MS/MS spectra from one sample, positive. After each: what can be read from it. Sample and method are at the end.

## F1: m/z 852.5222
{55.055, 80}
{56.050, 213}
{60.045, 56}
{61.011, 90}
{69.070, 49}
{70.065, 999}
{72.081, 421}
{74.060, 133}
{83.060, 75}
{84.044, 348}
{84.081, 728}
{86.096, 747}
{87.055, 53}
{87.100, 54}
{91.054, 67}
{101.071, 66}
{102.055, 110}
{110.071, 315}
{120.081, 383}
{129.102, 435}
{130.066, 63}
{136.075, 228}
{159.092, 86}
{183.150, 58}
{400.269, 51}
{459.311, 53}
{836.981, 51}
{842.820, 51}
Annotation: Low-mass fragments fit 159.092 C10H11N2+, 130.066 C9H8N+, 110.071 C5H8N3+, 102.055 C4H8NO2+, 101.071 C4H9N2O+, 91.054 C7H7+, 87.055 C3H7N2O+, 86.096 C5H12N+, 84.081 C5H10N+, 84.044 C4H6NO+, 83.060 C4H7N2+, 74.060 C3H8NO+, 72.081 C4H10N+, 70.065 C4H8N+, 60.045 C2H6NO+, 56.050 C3H6N+, 55.055 C4H7+. RT 323 s.

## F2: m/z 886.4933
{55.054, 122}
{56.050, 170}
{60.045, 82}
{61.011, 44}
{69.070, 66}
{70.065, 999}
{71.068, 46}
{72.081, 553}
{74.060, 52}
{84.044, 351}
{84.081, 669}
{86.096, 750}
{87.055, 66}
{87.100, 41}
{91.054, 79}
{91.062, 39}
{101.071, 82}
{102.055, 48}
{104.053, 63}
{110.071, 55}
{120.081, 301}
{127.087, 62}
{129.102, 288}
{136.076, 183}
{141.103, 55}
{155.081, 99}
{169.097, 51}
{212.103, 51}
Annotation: Low-mass fragments fit 169.097 C8H13N2O2+, 155.081 C7H11N2O2+, 141.103 C7H13N2O+, 136.076 C8H10NO+, 127.087 C6H11N2O+, 110.071 C5H8N3+, 101.071 C4H9N2O+, 91.054 C7H7+, 87.055 C3H7N2O+, 86.096 C5H12N+, 84.081 C5H10N+, 84.044 C4H6NO+, 74.060 C3H8NO+, 72.081 C4H10N+, 70.065 C4H8N+, 69.070 C5H9+, 60.045 C2H6NO+, 56.050 C3H6N+, 55.054 C4H7+. RT 323 s.

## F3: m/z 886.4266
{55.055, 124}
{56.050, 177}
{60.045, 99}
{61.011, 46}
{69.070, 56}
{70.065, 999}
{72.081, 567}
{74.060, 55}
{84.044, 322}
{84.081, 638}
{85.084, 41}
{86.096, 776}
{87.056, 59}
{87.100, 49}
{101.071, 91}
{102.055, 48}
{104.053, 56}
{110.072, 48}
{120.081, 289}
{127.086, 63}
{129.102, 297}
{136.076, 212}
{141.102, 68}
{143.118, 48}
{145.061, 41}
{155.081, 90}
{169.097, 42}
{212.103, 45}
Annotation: Low-mass fragments fit 155.081 C7H11N2O2+, 141.102 C7H13N2O+, 136.076 C8H10NO+, 127.086 C6H11N2O+, 101.071 C4H9N2O+, 87.056 C3H7N2O+, 86.096 C5H12N+, 84.081 C5H10N+, 84.044 C4H6NO+, 74.060 C3H8NO+, 72.081 C4H10N+, 70.065 C4H8N+, 69.070 C5H9+, 60.045 C2H6NO+, 56.050 C3H6N+, 55.055 C4H7+. RT 324 s.

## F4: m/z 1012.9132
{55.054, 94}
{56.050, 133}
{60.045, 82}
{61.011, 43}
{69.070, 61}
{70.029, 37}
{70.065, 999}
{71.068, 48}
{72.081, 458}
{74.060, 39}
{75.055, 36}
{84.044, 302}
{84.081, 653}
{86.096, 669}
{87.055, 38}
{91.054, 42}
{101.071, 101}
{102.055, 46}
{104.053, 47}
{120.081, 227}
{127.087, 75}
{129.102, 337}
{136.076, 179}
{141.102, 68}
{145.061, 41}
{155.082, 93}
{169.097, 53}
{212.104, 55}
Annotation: Low-mass fragments fit 169.097 C8H13N2O2+, 155.082 C7H11N2O2+, 141.102 C7H13N2O+, 136.076 C8H10NO+, 127.087 C6H11N2O+, 101.071 C4H9N2O+, 86.096 C5H12N+, 84.081 C5H10N+, 84.044 C4H6NO+, 72.081 C4H10N+, 70.065 C4H8N+, 69.070 C5H9+, 60.045 C2H6NO+, 56.050 C3H6N+, 55.054 C4H7+. RT 325 s.

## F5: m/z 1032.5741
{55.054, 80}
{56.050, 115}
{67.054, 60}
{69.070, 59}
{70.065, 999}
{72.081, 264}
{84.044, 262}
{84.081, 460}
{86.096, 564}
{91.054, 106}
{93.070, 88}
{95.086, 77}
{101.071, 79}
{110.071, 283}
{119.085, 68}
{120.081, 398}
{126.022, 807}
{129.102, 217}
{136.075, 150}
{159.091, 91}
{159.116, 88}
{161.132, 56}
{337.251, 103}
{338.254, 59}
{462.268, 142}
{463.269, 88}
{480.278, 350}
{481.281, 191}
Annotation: Low-mass fragments fit 161.132 C12H17+, 159.116 C12H15+, 159.091 C10H11N2+, 136.075 C8H10NO+, 119.085 C9H11+, 110.071 C5H8N3+, 101.071 C4H9N2O+, 95.086 C7H11+, 93.070 C7H9+, 91.054 C7H7+, 86.096 C5H12N+, 84.081 C5H10N+, 84.044 C4H6NO+, 72.081 C4H10N+, 70.065 C4H8N+, 69.070 C5H9+, 67.054 C5H7+, 56.050 C3H6N+, 55.054 C4H7+. RT 325 s.

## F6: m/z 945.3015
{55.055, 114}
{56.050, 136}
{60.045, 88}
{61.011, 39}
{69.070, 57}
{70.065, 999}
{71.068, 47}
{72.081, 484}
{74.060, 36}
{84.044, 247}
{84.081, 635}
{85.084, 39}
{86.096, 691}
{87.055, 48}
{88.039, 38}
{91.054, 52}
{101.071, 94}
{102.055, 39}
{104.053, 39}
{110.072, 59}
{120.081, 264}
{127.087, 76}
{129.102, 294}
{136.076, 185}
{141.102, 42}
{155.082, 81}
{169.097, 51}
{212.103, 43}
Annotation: Low-mass fragments fit 169.097 C8H13N2O2+, 155.082 C7H11N2O2+, 136.076 C8H10NO+, 127.087 C6H11N2O+, 110.072 C5H8N3+, 101.071 C4H9N2O+, 91.054 C7H7+, 86.096 C5H12N+, 84.081 C5H10N+, 84.044 C4H6NO+, 72.081 C4H10N+, 70.065 C4H8N+, 69.070 C5H9+, 60.045 C2H6NO+, 56.050 C3H6N+, 55.055 C4H7+. RT 325 s.

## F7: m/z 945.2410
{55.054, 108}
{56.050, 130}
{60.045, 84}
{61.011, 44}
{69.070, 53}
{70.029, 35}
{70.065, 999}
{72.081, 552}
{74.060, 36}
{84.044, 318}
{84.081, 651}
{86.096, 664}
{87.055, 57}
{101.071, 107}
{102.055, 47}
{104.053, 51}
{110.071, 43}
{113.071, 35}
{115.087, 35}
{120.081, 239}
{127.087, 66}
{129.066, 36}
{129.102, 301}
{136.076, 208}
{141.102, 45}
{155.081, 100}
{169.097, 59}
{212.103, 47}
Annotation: Low-mass fragments fit 169.097 C8H13N2O2+, 155.081 C7H11N2O2+, 136.076 C8H10NO+, 127.087 C6H11N2O+, 101.071 C4H9N2O+, 87.055 C3H7N2O+, 86.096 C5H12N+, 84.081 C5H10N+, 84.044 C4H6NO+, 72.081 C4H10N+, 70.065 C4H8N+, 69.070 C5H9+, 60.045 C2H6NO+, 56.050 C3H6N+, 55.054 C4H7+. RT 325 s.

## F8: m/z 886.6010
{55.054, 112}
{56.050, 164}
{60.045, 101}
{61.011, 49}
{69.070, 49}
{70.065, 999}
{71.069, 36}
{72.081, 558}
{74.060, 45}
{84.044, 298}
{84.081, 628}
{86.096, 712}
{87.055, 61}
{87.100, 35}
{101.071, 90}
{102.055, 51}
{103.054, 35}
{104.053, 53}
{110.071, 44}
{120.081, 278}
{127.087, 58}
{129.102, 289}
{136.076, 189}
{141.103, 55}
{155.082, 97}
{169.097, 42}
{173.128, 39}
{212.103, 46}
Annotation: Low-mass fragments fit 155.082 C7H11N2O2+, 141.103 C7H13N2O+, 136.076 C8H10NO+, 127.087 C6H11N2O+, 102.055 C4H8NO2+, 101.071 C4H9N2O+, 87.055 C3H7N2O+, 86.096 C5H12N+, 84.081 C5H10N+, 84.044 C4H6NO+, 72.081 C4H10N+, 70.065 C4H8N+, 60.045 C2H6NO+, 56.050 C3H6N+, 55.054 C4H7+. RT 325 s.

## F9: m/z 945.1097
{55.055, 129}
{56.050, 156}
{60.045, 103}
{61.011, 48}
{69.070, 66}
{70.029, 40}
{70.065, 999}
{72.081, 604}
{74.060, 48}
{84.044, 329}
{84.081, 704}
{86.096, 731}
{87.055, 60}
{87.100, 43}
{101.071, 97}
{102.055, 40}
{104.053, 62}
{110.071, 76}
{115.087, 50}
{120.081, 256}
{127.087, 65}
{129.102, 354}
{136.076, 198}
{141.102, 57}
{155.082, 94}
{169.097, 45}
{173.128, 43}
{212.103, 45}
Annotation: Low-mass fragments fit 155.082 C7H11N2O2+, 141.102 C7H13N2O+, 136.076 C8H10NO+, 127.087 C6H11N2O+, 115.087 C5H11N2O+, 110.071 C5H8N3+, 101.071 C4H9N2O+, 87.055 C3H7N2O+, 86.096 C5H12N+, 84.081 C5H10N+, 84.044 C4H6NO+, 72.081 C4H10N+, 70.065 C4H8N+, 69.070 C5H9+, 60.045 C2H6NO+, 56.050 C3H6N+, 55.055 C4H7+. RT 326 s.

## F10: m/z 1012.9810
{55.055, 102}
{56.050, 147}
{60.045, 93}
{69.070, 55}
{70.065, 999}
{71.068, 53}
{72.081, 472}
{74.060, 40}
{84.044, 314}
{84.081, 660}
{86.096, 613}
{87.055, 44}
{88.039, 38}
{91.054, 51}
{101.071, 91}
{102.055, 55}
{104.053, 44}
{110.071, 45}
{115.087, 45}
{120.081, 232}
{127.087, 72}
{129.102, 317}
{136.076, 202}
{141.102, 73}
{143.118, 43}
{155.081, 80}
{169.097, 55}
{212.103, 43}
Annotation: Low-mass fragments fit 169.097 C8H13N2O2+, 155.081 C7H11N2O2+, 141.102 C7H13N2O+, 136.076 C8H10NO+, 127.087 C6H11N2O+, 102.055 C4H8NO2+, 101.071 C4H9N2O+, 91.054 C7H7+, 86.096 C5H12N+, 84.081 C5H10N+, 84.044 C4H6NO+, 72.081 C4H10N+, 70.065 C4H8N+, 69.070 C5H9+, 60.045 C2H6NO+, 56.050 C3H6N+, 55.055 C4H7+. RT 326 s.

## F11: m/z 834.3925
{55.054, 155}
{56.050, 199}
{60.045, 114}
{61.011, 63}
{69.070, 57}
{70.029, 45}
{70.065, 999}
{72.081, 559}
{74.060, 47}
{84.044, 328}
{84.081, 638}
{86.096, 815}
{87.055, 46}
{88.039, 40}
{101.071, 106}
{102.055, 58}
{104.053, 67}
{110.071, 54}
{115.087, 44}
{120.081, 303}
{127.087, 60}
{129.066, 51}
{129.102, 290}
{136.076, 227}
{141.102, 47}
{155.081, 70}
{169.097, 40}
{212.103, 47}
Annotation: Low-mass fragments fit 155.081 C7H11N2O2+, 136.076 C8H10NO+, 129.066 C5H9N2O2+, 127.087 C6H11N2O+, 110.071 C5H8N3+, 102.055 C4H8NO2+, 101.071 C4H9N2O+, 86.096 C5H12N+, 84.081 C5H10N+, 84.044 C4H6NO+, 72.081 C4H10N+, 70.065 C4H8N+, 69.070 C5H9+, 60.045 C2H6NO+, 56.050 C3H6N+, 55.054 C4H7+. RT 326 s.

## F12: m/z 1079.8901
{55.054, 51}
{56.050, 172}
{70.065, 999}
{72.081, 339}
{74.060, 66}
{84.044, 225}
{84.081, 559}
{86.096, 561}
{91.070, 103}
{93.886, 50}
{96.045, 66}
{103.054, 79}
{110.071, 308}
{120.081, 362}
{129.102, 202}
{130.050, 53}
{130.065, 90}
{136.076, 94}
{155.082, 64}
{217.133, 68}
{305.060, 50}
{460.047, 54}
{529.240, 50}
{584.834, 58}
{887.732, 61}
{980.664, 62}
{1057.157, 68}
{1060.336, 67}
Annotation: Low-mass fragments fit 155.082 C7H11N2O2+, 130.065 C9H8N+, 130.050 C5H8NO3+, 110.071 C5H8N3+, 103.054 C8H7+, 96.045 C5H6NO+, 86.096 C5H12N+, 84.081 C5H10N+, 84.044 C4H6NO+, 74.060 C3H8NO+, 72.081 C4H10N+, 70.065 C4H8N+, 56.050 C3H6N+, 55.054 C4H7+. RT 326 s.

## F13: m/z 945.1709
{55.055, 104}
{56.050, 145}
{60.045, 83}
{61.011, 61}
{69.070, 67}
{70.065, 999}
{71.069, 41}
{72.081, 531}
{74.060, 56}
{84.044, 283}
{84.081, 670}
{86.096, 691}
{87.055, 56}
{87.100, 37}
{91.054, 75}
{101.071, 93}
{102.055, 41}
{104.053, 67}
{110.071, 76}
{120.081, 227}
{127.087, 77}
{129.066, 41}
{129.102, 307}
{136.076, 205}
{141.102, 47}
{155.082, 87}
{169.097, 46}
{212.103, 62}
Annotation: Low-mass fragments fit 155.082 C7H11N2O2+, 136.076 C8H10NO+, 127.087 C6H11N2O+, 110.071 C5H8N3+, 101.071 C4H9N2O+, 91.054 C7H7+, 87.055 C3H7N2O+, 86.096 C5H12N+, 84.081 C5H10N+, 84.044 C4H6NO+, 74.060 C3H8NO+, 72.081 C4H10N+, 70.065 C4H8N+, 69.070 C5H9+, 60.045 C2H6NO+, 56.050 C3H6N+, 55.055 C4H7+. RT 327 s.

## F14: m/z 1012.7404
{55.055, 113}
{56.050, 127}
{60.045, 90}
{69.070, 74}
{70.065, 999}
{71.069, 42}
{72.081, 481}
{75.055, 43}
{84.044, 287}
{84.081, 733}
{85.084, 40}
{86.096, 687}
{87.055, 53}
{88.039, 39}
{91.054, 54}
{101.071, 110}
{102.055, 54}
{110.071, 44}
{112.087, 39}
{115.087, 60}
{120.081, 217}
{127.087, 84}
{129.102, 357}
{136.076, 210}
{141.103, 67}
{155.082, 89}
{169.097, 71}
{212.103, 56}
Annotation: Low-mass fragments fit 169.097 C8H13N2O2+, 155.082 C7H11N2O2+, 141.103 C7H13N2O+, 136.076 C8H10NO+, 127.087 C6H11N2O+, 115.087 C5H11N2O+, 102.055 C4H8NO2+, 101.071 C4H9N2O+, 91.054 C7H7+, 87.055 C3H7N2O+, 86.096 C5H12N+, 84.081 C5H10N+, 84.044 C4H6NO+, 72.081 C4H10N+, 70.065 C4H8N+, 69.070 C5H9+, 60.045 C2H6NO+, 56.050 C3H6N+, 55.055 C4H7+. RT 327 s.

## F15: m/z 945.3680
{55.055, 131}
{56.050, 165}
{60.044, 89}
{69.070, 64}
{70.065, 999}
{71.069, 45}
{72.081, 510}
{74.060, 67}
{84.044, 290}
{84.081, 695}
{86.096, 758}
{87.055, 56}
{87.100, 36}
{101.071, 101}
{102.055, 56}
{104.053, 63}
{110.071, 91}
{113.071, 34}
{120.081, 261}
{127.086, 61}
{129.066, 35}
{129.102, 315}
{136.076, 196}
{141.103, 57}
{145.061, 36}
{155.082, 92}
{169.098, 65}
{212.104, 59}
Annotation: Low-mass fragments fit 169.098 C8H13N2O2+, 155.082 C7H11N2O2+, 141.103 C7H13N2O+, 136.076 C8H10NO+, 127.086 C6H11N2O+, 110.071 C5H8N3+, 102.055 C4H8NO2+, 101.071 C4H9N2O+, 87.055 C3H7N2O+, 86.096 C5H12N+, 84.081 C5H10N+, 84.044 C4H6NO+, 74.060 C3H8NO+, 72.081 C4H10N+, 70.065 C4H8N+, 69.070 C5H9+, 60.044 C2H6NO+, 56.050 C3H6N+, 55.055 C4H7+. RT 327 s.

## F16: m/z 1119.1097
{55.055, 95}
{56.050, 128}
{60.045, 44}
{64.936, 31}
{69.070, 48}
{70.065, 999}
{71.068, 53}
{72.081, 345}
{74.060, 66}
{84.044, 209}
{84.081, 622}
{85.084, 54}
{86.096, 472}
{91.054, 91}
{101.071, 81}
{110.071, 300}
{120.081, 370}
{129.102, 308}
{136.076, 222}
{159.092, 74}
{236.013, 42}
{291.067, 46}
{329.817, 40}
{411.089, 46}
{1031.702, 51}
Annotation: Low-mass fragments fit 159.092 C10H11N2+, 136.076 C8H10NO+, 110.071 C5H8N3+, 101.071 C4H9N2O+, 91.054 C7H7+, 86.096 C5H12N+, 84.081 C5H10N+, 84.044 C4H6NO+, 74.060 C3H8NO+, 72.081 C4H10N+, 70.065 C4H8N+, 56.050 C3H6N+, 55.055 C4H7+. RT 328 s.

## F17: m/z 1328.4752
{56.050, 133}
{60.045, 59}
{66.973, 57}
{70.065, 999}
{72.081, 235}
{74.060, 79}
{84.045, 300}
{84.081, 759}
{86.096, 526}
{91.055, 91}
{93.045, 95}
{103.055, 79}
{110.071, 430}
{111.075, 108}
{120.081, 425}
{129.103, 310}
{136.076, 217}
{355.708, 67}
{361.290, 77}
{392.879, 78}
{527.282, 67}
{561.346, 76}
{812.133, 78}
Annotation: Low-mass fragments fit 136.076 C8H10NO+, 110.071 C5H8N3+, 103.055 C8H7+, 93.045 C5H5N2+, 91.055 C7H7+, 86.096 C5H12N+, 84.081 C5H10N+, 84.045 C4H6NO+, 74.060 C3H8NO+, 72.081 C4H10N+, 70.065 C4H8N+, 60.045 C2H6NO+, 56.050 C3H6N+. RT 329 s.

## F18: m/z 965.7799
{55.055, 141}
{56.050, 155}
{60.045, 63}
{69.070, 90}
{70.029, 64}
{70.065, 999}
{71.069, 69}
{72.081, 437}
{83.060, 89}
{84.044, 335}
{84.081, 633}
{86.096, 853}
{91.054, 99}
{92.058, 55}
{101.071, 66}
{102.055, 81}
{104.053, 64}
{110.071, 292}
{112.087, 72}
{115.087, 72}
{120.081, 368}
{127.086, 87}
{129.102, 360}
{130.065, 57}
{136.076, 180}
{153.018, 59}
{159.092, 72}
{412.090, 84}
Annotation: Low-mass fragments fit 159.092 C10H11N2+, 136.076 C8H10NO+, 130.065 C9H8N+, 127.086 C6H11N2O+, 115.087 C5H11N2O+, 112.087 C5H10N3+, 110.071 C5H8N3+, 102.055 C4H8NO2+, 101.071 C4H9N2O+, 91.054 C7H7+, 86.096 C5H12N+, 84.081 C5H10N+, 84.044 C4H6NO+, 83.060 C4H7N2+, 72.081 C4H10N+, 70.065 C4H8N+, 70.029 C3H4NO+, 69.070 C5H9+, 60.045 C2H6NO+, 56.050 C3H6N+, 55.055 C4H7+. RT 329 s.

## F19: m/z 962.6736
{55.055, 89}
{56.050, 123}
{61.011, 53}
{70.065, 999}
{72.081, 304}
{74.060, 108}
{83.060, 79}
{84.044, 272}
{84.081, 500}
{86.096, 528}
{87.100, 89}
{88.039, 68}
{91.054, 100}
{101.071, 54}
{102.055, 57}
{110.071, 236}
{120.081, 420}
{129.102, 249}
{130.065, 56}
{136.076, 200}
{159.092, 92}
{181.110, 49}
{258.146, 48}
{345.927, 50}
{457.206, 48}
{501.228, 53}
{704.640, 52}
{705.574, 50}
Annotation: Low-mass fragments fit 159.092 C10H11N2+, 136.076 C8H10NO+, 130.065 C9H8N+, 110.071 C5H8N3+, 102.055 C4H8NO2+, 101.071 C4H9N2O+, 91.054 C7H7+, 88.039 C3H6NO2+, 86.096 C5H12N+, 84.081 C5H10N+, 84.044 C4H6NO+, 83.060 C4H7N2+, 74.060 C3H8NO+, 72.081 C4H10N+, 70.065 C4H8N+, 56.050 C3H6N+, 55.055 C4H7+. RT 329 s.

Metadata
Organism: Mus musculus
MS platform: Q Exactive
Extract: 70% methanol
Material: liver
Dataset: BAAT knockout mouse metabolome
Keywords: Mouse, bile acid, BAAT
